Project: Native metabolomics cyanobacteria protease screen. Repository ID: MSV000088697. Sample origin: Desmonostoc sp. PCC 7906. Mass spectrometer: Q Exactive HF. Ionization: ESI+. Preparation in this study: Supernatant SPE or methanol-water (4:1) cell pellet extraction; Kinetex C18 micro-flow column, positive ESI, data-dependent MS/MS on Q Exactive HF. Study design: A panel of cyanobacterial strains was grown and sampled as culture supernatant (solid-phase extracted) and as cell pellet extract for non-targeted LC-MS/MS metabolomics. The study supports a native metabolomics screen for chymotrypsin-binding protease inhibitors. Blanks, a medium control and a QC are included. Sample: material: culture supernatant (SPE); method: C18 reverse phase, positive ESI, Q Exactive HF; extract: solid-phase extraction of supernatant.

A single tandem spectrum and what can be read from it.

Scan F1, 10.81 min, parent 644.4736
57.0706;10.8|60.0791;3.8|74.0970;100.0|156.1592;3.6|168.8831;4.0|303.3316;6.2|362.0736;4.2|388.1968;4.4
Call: Ranked ion formulas (unconfirmed): C35H66NO9+ (score 0.53, explains 47%). If C35H66NO9+: peaks explained: 388.1968 C18H30NO8+, 74.0970 C4H12N+, 57.0706 C4H9+. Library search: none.
